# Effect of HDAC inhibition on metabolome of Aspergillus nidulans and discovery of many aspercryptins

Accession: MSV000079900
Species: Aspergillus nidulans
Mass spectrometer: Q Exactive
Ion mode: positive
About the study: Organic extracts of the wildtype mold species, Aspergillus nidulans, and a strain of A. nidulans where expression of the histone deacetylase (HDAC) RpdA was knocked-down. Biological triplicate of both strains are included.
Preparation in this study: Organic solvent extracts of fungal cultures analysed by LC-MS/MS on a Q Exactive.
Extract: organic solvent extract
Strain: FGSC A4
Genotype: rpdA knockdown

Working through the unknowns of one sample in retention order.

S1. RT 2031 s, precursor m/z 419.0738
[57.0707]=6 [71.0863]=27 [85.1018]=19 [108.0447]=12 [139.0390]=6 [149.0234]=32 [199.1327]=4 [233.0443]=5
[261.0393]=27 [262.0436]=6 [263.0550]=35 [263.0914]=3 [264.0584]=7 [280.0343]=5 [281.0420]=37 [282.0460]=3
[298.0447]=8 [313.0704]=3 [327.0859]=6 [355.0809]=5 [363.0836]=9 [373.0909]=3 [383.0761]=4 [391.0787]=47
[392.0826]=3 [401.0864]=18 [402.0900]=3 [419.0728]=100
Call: Likely formula C21H16O8 ([M+Na]+, ion C21H16NaO8+). This ion alone may not settle the call.
Fragment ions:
- 419.0728: C21H16NaO8+ (precursor)
- 391.0787: C20H16NaO7+ loss of CO
- 363.0836: C19H16NaO6+ loss of C2O2
- 298.0447: C14H11NaO6+•
- 281.0420: C14H10NaO5+ loss of C7H6O3
- 280.0343: C14H9NaO5+•
- 263.0550: C13H11O6+ loss of C8H5NaO2
- 261.0393: C13H9O6+ loss of C8H7NaO2
- 233.0443: C12H9O5+ loss of C9H7NaO3
- 149.0234: C8H5O3+
- 139.0390: C7H7O3+

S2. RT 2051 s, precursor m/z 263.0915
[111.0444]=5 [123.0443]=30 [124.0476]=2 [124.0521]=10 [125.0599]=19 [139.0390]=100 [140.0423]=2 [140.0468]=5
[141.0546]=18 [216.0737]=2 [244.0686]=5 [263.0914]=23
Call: [M+H]+ of C14H14O5; a weak lead is violaceol-II, Cc1cc(O)c(Oc2cc(C)cc(O)c2O)c(O)c1 or something close to it. Likely class: Benzene and substituted derivatives.
Fragment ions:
- 263.0914: C14H15O5+ (precursor)
- 141.0546: C7H9O3+ loss of C7H6O2
- 139.0390: C7H7O3+ loss of C7H8O2
- 125.0599: C7H9O2+ loss of C7H6O3
- 123.0443: C7H7O2+ loss of C7H8O3
- 111.0444: C6H7O2+ loss of C8H8O3
Structure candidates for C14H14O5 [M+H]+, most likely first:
- violaceol i, Cc1cc(O)c(O)c(Oc2cc(C)cc(O)c2O)c1 (0.22)
- violaceol-II, Cc1cc(O)c(Oc2cc(C)cc(O)c2O)c(O)c1 (0.17)
- 3-(2,3-dihydroxy-6-methylphenoxy)-4-methylbenzene-1,2-diol, Cc1ccc(O)c(O)c1Oc1c(C)ccc(O)c1O (0.05)
- 3-(2,3-dihydroxy-4-methylphenoxy)-6-methylbenzene-1,2-diol, Cc1ccc(Oc2ccc(C)c(O)c2O)c(O)c1O (0.03)
- not listed (0.53)

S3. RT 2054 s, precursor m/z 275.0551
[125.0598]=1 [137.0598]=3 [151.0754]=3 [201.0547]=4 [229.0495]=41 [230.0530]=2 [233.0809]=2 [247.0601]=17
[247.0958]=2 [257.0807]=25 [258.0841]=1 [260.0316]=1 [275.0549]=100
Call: Likely formula C14H10O6 ([M+H]+, ion C14H11O6+).
Fragment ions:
- 275.0549: C14H11O6+ (precursor)
- 247.0601: C13H11O5+ loss of CO
- 229.0495: C13H9O4+ loss of CH2O2
- 201.0547: C12H9O3+ loss of C2H2O3

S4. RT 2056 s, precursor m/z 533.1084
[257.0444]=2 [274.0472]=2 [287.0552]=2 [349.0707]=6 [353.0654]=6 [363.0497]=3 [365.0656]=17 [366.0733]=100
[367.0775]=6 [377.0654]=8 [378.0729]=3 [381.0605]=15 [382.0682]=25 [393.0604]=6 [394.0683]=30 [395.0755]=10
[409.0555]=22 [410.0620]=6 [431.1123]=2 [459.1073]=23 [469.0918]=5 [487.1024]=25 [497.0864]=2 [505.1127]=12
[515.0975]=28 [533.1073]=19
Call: Likely formula C28H20O11 ([M+H]+, ion C28H21O11+).
Fragment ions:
- 533.1073: C28H21O11+ (precursor)
- 515.0975: C28H19O10+ loss of H2O
- 505.1127: C27H21O10+ loss of CO
- 487.1024: C27H19O9+ loss of CH2O2
- 469.0918: C27H17O8+ loss of CH2O2 + H2O
- 459.1073: C26H19O8+ loss of C2H2O3
- 409.0555: C21H13O9+ loss of C7H8O2
- 394.0683: C21H14O8+•
- 393.0604: C21H13O8+ loss of C7H8O3
- 382.0682: C20H14O8+•
- 381.0605: C20H13O8+ loss of C8H8O3
- 377.0654: C21H13O7+ loss of C7H8O4
- 366.0733: C20H14O7+•
- 365.0656: C20H13O7+ loss of C8H8O4
- 353.0654: C19H13O7+ loss of C9H8O4
- 349.0707: C20H13O6+ loss of C8H8O5

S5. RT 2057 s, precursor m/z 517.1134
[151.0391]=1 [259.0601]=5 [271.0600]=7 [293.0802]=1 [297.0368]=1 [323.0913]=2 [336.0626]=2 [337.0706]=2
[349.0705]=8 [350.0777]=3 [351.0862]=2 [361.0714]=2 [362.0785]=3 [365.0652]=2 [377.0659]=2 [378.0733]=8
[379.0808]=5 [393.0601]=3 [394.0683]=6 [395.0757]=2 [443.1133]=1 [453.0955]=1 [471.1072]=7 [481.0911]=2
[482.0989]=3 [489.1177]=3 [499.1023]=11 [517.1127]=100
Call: Likely formula C28H20O10 ([M+H]+, ion C28H21O10+). A better scan would help confirm this.
Fragment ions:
- 517.1127: C28H21O10+ (precursor)
- 499.1023: C28H19O9+ loss of H2O
- 489.1177: C27H21O9+ loss of CO
- 482.0989: C28H18O8+•
- 481.0911: C28H17O8+ loss of 2 H2O
- 471.1072: C27H19O8+ loss of CH2O2
- 443.1133: C26H19O7+ loss of C2H2O3
- 395.0757: C21H15O8+ loss of C7H6O2
- 394.0683: C21H14O8+•
- 393.0601: C21H13O8+ loss of C7H8O2
- 379.0808: C21H15O7+ loss of C7H6O3
- 378.0733: C21H14O7+•
- 377.0659: C21H13O7+ loss of C7H8O3
- 365.0652: C20H13O7+ loss of C8H8O3
- 362.0785: C21H14O6+•
- 361.0714: C21H13O6+ loss of C7H8O4
- 351.0862: C20H15O6+ loss of C8H6O4
- 349.0705: C20H13O6+ loss of C8H8O4
- 337.0706: C19H13O6+ loss of C9H8O4
- 336.0626: C19H12O6+•
- 323.0913: C19H15O5+ loss of C9H6O5
- 271.0600: C15H11O5+
- 259.0601: C14H11O5+
- 151.0391: C8H7O3+

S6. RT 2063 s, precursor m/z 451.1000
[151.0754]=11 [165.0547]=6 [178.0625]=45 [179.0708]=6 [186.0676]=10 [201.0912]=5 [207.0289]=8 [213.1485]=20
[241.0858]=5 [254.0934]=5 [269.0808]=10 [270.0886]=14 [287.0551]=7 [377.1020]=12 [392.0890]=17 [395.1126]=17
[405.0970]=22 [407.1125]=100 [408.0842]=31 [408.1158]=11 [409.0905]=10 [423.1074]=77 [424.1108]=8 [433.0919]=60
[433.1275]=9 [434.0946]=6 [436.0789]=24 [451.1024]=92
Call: Formula candidates: C22H20NaO9+ 0.44; C17H24O12P+ 0.43. Mass differences fit H2O to 433.0919, CO to 423.1074, CO2 to 407.1125, CH2O2 to 405.0970.

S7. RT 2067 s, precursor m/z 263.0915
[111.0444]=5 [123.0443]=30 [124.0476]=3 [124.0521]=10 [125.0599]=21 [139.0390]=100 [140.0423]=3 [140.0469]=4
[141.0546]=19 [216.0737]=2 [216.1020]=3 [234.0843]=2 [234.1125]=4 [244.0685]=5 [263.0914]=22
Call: [M+H]+ of C14H14O5; a weak lead is violaceol-II, Cc1cc(O)c(Oc2cc(C)cc(O)c2O)c(O)c1 or something close to it. Likely class: Benzene and substituted derivatives.
Fragment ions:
- 263.0914: C14H15O5+ (precursor)
- 141.0546: C7H9O3+ loss of C7H6O2
- 139.0390: C7H7O3+ loss of C7H8O2
- 125.0599: C7H9O2+ loss of C7H6O3
- 124.0521: C7H8O2+•
- 123.0443: C7H7O2+ loss of C7H8O3
- 111.0444: C6H7O2+ loss of C8H8O3
Structure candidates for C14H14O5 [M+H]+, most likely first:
- violaceol i, Cc1cc(O)c(O)c(Oc2cc(C)cc(O)c2O)c1 (0.22)
- violaceol-II, Cc1cc(O)c(Oc2cc(C)cc(O)c2O)c(O)c1 (0.17)
- 3-(2,3-dihydroxy-6-methylphenoxy)-4-methylbenzene-1,2-diol, Cc1ccc(O)c(O)c1Oc1c(C)ccc(O)c1O (0.05)
- 3-(2,3-dihydroxy-4-methylphenoxy)-6-methylbenzene-1,2-diol, Cc1ccc(Oc2ccc(C)c(O)c2O)c(O)c1O (0.03)
- not listed (0.53)

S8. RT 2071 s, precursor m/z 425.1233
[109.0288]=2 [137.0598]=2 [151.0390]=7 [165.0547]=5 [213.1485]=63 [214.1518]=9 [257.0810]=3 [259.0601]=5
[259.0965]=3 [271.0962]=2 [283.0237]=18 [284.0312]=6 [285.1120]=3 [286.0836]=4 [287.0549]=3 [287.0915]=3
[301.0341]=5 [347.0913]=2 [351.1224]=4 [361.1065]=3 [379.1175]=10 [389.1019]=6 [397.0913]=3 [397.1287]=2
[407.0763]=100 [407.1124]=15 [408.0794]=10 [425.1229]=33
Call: Likely formula C23H20O8 ([M+H]+, ion C23H21O8+).

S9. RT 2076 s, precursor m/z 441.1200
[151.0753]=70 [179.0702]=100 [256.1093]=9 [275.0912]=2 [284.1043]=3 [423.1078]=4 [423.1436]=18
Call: Formula candidates: C23H21O9+ 0.73; C24H17N4O5+ 0.25. Under C23H21O9+: fragments: 423.1078 C23H19O8+, 179.0702 C10H11O3+, 151.0753 C9H11O2+.

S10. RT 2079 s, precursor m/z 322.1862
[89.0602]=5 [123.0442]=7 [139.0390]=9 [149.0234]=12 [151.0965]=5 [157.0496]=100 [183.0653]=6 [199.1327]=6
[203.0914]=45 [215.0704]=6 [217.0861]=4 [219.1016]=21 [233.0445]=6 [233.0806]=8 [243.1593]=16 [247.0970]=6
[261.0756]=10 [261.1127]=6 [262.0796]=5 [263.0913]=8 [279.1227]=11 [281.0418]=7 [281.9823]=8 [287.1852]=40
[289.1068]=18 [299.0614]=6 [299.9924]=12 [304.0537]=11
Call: Ion formula probably C14H28NO7+.
Fragment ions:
- 243.1593: C13H23O4+ loss of CH5NO3
- 219.1016: C13H15O3+ loss of CH13NO4
- 203.0914: C9H15O5+ loss of C5H13NO2
- 199.1327: C11H19O3+ loss of C3H9NO4
- 157.0496: C7H9O4+ loss of C7H19NO3
- 151.0965: C6H15O4+ loss of C8H13NO3
- 149.0234: C8H5O3+ loss of C6H23NO4
- 139.0390: C7H7O3+ loss of C7H21NO4
- 123.0442: C7H7O2+ loss of C7H21NO5
- 89.0602: C4H9O2+

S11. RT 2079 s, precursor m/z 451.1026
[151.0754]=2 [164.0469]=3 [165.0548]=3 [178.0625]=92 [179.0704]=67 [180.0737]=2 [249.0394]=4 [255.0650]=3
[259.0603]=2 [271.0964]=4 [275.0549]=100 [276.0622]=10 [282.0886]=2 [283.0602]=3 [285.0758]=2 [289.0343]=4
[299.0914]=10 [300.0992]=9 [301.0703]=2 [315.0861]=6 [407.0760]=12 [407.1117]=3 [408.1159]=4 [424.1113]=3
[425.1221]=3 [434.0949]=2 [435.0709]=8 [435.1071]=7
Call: Formula candidates: C24H19O9+ 0.82. The first would be C24H18O9 as [M+H]+. Under C24H19O9+: main product ions: 435.0709 C23H15O9+, 407.0760 C22H15O8+, 315.0861 C17H15O6+, 299.0914 C17H15O5+, 275.0549 C14H11O6+, 271.0964 C16H15O4+, 249.0394 C12H9O6+, 179.0704 C10H11O3+.

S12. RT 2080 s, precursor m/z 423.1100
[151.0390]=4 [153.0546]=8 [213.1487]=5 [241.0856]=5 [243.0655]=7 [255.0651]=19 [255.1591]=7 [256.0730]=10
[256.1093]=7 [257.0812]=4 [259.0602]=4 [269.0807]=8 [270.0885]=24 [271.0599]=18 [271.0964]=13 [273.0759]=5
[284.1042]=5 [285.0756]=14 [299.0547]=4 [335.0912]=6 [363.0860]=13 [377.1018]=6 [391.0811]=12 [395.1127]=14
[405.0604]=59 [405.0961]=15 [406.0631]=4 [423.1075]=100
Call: The ion is C23H19O8+.
Fragment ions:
- 423.1075: C23H19O8+ (precursor)
- 395.1127: C22H19O7+ loss of CO
- 391.0811: C22H15O7+ loss of CH4O
- 377.1018: C22H17O6+ loss of CH2O2
- 363.0860: C21H15O6+ loss of C2H4O2
- 335.0912: C20H15O5+ loss of C3H4O3
- 299.0547: C16H11O6+ loss of C7H8O2
- 285.0756: C16H13O5+ loss of C7H6O3
- 273.0759: C15H13O5+ loss of C8H6O3
- 271.0964: C16H15O4+ loss of C7H4O4
- 271.0599: C15H11O5+ loss of C8H8O3
- 270.0885: C16H14O4+•
- 269.0807: C16H13O4+ loss of C7H6O4
- 259.0602: C14H11O5+ loss of C9H8O3
- 257.0812: C15H13O4+ loss of C8H6O4
- 256.0730: C15H12O4+•
- 255.0651: C15H11O4+ loss of C8H8O4
- 243.0655: C14H11O4+ loss of C9H8O4
- 241.0856: C15H13O3+ loss of C8H6O5
- 153.0546: C8H9O3+
- 151.0390: C8H7O3+

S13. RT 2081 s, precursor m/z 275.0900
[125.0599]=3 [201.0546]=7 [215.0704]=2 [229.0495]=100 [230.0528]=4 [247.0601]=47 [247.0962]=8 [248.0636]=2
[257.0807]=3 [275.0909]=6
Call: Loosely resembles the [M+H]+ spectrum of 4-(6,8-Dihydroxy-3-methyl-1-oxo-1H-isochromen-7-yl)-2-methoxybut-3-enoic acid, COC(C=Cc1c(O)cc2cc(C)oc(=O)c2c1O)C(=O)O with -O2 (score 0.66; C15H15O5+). Mass differences fit C2H4 to 247.0601, C2H6O to 229.0495.

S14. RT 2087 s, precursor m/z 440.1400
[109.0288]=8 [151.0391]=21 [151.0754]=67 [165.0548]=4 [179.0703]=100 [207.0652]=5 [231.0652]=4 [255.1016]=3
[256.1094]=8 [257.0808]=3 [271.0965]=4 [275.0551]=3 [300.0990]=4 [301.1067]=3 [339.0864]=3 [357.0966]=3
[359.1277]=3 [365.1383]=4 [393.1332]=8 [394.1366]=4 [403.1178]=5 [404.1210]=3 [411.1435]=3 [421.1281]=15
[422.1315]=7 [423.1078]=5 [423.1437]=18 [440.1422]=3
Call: Likely calcium adduct ion: CaC16H32O9S+.

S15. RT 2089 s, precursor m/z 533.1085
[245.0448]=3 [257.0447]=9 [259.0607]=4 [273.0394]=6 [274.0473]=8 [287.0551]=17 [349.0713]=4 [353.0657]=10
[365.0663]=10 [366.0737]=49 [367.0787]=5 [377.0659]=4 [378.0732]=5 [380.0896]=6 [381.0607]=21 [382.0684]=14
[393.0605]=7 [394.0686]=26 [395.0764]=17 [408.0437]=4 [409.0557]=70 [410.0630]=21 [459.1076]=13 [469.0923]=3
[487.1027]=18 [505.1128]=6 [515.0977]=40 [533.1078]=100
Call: Likely formula C28H20O11 ([M+H]+, ion C28H21O11+).
Fragment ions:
- 533.1078: C28H21O11+ (precursor)
- 515.0977: C28H19O10+ loss of H2O
- 505.1128: C27H21O10+ loss of CO
- 487.1027: C27H19O9+ loss of CH2O2
- 469.0923: C27H17O8+ loss of CH2O2 + H2O
- 459.1076: C26H19O8+ loss of C2H2O3
- 410.0630: C21H14O9+•
- 409.0557: C21H13O9+ loss of C7H8O2
- 395.0764: C21H15O8+ loss of C7H6O3
- 394.0686: C21H14O8+•
- 393.0605: C21H13O8+ loss of C7H8O3
- 382.0684: C20H14O8+•
- 381.0607: C20H13O8+ loss of C8H8O3
- 377.0659: C21H13O7+ loss of C7H8O4
- 366.0737: C20H14O7+•
- 365.0663: C20H13O7+ loss of C8H8O4
- 353.0657: C19H13O7+ loss of C9H8O4
- 349.0713: C20H13O6+ loss of C8H8O5
- 287.0551: C15H11O6+
- 274.0473: C14H10O6+•
- 273.0394: C14H9O6+
- 259.0607: C14H11O5+
- 257.0447: C14H9O5+
- 245.0448: C13H9O5+

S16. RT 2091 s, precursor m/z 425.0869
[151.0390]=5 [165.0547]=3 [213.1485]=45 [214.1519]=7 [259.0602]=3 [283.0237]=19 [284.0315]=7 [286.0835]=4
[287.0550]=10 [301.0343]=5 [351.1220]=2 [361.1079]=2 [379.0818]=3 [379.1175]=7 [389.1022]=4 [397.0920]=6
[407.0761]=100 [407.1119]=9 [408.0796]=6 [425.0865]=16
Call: Likely formula C22H16O9 ([M+H]+, ion C22H17O9+).
Fragment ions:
- 425.0865: C22H17O9+ (precursor)
- 407.0761: C22H15O8+ loss of H2O
- 397.0920: C21H17O8+ loss of CO
- 301.0343: C15H9O7+ loss of C7H8O2
- 287.0550: C15H11O6+ loss of C7H6O3
- 151.0390: C8H7O3+

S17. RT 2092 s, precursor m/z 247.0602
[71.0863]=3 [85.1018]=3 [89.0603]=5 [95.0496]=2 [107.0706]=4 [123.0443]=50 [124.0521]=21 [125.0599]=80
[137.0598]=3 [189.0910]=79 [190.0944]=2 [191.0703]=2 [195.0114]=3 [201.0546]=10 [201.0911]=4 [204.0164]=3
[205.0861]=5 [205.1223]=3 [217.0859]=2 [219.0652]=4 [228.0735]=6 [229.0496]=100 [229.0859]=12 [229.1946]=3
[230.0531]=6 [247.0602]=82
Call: Likely formula C13H10O5 ([M+H]+, ion C13H11O5+).
Fragment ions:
- 247.0602: C13H11O5+ (precursor)
- 229.0496: C13H9O4+ loss of H2O
- 219.0652: C12H11O4+ loss of CO
- 201.0546: C12H9O3+ loss of CH2O2
- 124.0521: C7H8O2+•
- 123.0443: C7H7O2+ loss of C6H4O3

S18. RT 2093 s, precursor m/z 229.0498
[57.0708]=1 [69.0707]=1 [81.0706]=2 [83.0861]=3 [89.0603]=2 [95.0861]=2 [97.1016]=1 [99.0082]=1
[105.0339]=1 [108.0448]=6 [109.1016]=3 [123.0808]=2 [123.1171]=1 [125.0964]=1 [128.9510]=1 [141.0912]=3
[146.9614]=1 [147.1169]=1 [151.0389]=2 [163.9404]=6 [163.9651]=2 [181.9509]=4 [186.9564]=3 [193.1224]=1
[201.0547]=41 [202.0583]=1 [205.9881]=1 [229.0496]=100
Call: Ion formula probably C13H9O4+.
Fragment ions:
- 229.0496: C13H9O4+ (precursor)
- 201.0547: C12H9O3+ loss of CO

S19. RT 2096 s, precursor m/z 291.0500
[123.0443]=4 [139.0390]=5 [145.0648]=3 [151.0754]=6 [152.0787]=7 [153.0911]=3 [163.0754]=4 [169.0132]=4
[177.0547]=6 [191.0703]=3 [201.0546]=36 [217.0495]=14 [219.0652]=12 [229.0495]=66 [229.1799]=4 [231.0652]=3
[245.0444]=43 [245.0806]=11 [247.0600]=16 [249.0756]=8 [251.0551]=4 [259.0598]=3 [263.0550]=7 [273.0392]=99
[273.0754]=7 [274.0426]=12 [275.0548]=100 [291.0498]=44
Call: Likely formula C14H10O7 ([M+H]+, ion C14H11O7+).
Fragment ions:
- 291.0498: C14H11O7+ (precursor)
- 273.0392: C14H9O6+ loss of H2O
- 263.0550: C13H11O6+ loss of CO
- 247.0600: C13H11O5+ loss of CO2
- 245.0444: C13H9O5+ loss of CH2O2
- 229.0495: C13H9O4+ loss of CH2O3
- 219.0652: C12H11O4+ loss of C2O3
- 217.0495: C12H9O4+ loss of C2H2O3
- 201.0546: C12H9O3+ loss of C2H2O4
- 177.0547: C10H9O3+ loss of C4H2O4
- 139.0390: C7H7O3+ loss of C7H4O4
- 123.0443: C7H7O2+ loss of C7H4O5
